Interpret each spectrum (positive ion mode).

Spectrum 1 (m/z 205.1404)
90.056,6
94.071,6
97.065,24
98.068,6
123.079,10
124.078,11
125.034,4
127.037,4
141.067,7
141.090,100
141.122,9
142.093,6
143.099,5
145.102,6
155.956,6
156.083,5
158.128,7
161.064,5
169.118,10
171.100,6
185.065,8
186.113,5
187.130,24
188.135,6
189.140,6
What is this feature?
Precursor loses H2O to 187.130, 2 H2O to 169.118. No confident formula. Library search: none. RT 2.7 min.

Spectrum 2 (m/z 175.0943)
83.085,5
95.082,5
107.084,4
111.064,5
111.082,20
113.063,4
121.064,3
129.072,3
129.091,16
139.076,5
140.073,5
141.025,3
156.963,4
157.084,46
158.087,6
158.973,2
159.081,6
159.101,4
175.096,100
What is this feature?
Precursor loses H2O to 157.084. C8H15O4+; most likely C8H14O4 as [M+H]+. No structure assigned. This scan alone may not settle the call. RT 2.7 min.
Possible structures for C8H14O4 [M+H]+ (probability): Suberic acid, O=C(O)CCCCCCC(=O)O, p=0.12; something else, p=0.88

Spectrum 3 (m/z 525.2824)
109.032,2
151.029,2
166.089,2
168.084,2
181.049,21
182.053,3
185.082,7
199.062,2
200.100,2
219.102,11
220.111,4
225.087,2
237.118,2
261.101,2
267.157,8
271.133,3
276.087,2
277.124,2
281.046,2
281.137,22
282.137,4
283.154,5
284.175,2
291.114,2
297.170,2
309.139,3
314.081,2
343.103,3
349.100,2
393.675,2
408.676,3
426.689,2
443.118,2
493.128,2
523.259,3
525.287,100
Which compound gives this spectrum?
[M+Na]+ of C22H46O12; best candidate, uncertain: undecaethylene glycol, OCCOCCOCCOCCOCCOCCOCCOCCOCCOCCOCCO. Another ion of the same compound would help confirm this. RT 2.8 min.

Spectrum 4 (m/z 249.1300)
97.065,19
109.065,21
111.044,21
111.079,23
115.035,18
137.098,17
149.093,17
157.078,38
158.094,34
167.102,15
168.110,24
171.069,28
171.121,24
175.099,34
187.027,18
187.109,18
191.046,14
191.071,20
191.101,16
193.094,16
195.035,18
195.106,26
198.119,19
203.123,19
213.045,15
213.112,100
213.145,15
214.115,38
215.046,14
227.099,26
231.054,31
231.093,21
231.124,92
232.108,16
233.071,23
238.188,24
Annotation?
Composition C11H21O6+; not identified further. This scan alone may not settle the call. Some main peaks are unassigned, so the spectrum may be mixed. RT 2.6 min.

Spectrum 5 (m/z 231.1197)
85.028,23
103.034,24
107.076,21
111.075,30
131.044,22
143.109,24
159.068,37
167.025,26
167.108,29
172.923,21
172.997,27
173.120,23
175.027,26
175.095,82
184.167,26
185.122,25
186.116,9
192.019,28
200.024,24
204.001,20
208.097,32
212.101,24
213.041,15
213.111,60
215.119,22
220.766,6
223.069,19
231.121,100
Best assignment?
Precursor loses H2O to 213.111. Tentative composition C11H19O5+. This scan alone may not settle the call. Some main peaks are unassigned, so the spectrum may be mixed. RT 2.6 min.

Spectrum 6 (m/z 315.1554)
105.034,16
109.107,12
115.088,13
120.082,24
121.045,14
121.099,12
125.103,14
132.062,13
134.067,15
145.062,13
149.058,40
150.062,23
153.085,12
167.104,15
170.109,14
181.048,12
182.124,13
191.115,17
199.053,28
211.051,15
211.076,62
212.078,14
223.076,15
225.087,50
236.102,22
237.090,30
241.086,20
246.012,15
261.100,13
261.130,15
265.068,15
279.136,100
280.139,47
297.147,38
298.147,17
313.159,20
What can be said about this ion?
Precursor loses H2O to 297.147, 2 H2O to 279.136. By mass alone: 115.088 C5H11N2O+. No confident formula. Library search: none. RT 2.8 min.

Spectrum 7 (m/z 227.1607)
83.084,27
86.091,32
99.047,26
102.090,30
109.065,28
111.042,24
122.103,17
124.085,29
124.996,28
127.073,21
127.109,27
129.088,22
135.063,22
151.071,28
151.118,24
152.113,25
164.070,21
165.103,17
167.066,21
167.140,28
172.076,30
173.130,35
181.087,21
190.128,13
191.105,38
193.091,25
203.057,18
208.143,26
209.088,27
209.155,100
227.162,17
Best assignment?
Precursor loses 3 H2O to 173.130, C2H4O2 to 167.140. No confident formula. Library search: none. RT 2.7 min.

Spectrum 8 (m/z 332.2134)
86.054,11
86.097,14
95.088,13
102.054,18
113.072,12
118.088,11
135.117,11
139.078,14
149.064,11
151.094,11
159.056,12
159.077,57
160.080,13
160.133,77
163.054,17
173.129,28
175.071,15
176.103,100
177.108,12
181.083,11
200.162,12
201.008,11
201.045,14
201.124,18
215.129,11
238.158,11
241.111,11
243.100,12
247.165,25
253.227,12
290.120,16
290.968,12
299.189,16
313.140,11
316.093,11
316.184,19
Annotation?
By mass alone: 113.072 C5H9N2O+, 102.054 C4H8NO2+, 86.097 C5H12N+. No confident formula. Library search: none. RT 2.6 min.

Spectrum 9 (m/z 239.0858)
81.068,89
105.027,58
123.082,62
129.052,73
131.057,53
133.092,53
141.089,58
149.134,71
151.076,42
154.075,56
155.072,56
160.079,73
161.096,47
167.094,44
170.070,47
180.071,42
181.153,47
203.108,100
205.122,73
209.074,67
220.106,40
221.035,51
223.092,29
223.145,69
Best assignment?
Precursor loses CH2O to 209.074. Tentative composition C10H16NaO5+. Another ion of the same compound would help confirm this. RT 2.8 min.

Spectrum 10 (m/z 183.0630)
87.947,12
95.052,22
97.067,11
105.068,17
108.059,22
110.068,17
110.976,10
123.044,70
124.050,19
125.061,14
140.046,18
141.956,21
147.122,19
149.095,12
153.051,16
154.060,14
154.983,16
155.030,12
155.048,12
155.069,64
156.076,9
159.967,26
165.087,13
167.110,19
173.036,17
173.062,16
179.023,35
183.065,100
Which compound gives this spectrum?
Precursor loses CO to 155.069, C2H4 to 155.030. Composition C9H11O4+; not identified further. This scan alone may not settle the call. RT 2.6 min.

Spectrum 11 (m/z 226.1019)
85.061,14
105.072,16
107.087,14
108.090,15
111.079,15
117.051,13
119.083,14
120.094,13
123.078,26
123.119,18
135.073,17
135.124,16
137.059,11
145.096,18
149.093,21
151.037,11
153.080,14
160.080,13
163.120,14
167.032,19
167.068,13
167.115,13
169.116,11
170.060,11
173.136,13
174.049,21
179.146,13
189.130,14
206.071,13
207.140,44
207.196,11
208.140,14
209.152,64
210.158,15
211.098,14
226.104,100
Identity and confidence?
Tentative composition C9H17NNaO4+. Another ion of the same compound would help confirm this. RT 2.6 min.

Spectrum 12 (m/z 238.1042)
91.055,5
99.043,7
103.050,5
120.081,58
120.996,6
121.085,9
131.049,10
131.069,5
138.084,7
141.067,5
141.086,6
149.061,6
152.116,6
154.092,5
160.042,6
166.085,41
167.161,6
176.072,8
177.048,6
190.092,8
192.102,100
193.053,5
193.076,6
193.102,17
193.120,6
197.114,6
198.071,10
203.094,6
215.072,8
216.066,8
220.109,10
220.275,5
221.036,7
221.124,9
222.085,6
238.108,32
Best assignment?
[M+H]+ of C12H15NO4; best candidate, uncertain: N-lactoyl-phenylalanine, CC(O)C(=O)NC(Cc1ccccc1)C(=O)O. This scan alone may not settle the call. RT 2.8 min.
Possible structures for C12H15NO4 [M+H]+ (probability): N-lactoyl-phenylalanine, CC(O)C(=O)NC(Cc1ccccc1)C(=O)O, p=0.56; 3-hydroxypropionyl phenylalanine, O=C(CCO)NC(Cc1ccccc1)C(=O)O, p=0.06; something else, p=0.38

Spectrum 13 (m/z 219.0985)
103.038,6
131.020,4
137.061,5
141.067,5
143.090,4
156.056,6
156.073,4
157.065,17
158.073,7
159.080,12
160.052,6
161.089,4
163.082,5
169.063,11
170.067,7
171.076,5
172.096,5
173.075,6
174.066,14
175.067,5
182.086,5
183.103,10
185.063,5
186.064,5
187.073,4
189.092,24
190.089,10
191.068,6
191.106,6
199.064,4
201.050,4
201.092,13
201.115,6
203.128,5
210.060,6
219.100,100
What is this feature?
Precursor loses C2H4 to 191.068, CH4O to 187.073. Tentative composition C13H15O3+. This scan alone may not settle the call. RT 2.7 min.

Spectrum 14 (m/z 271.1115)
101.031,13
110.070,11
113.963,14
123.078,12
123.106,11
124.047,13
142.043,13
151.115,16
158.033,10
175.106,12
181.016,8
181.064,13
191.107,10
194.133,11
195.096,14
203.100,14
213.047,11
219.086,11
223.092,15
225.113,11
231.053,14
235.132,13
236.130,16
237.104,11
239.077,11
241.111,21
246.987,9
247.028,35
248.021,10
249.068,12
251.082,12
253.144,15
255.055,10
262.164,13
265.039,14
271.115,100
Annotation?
Tentative composition C11H20NaO6+. Another ion of the same compound would help confirm this. Some main peaks are unassigned, so the spectrum may be mixed. RT 2.7 min.

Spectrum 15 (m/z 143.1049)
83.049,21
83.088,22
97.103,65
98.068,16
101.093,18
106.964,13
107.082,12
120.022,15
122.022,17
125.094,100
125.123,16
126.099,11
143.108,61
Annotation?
Precursor loses H2O to 125.094. C8H15O2+; most likely C8H14O2 as [M+H]+. No structure assigned. This scan alone may not settle the call. RT 2.7 min.
Possible structures for C8H14O2 [M+H]+ (probability): CCCC1CCCC(=O)O1, p=0.31; gamma-Octanolactone, CCCCC1CCC(=O)O1, p=0.10; something else, p=0.59

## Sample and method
Organism: Homo sapiens
Instrument: maXis
Clinical group: healthy
Time: Week 4
Method: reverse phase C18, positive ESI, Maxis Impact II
Material: skin swab, lower back
Dataset: Lululemon clothes study
Keywords: clothes, beauty
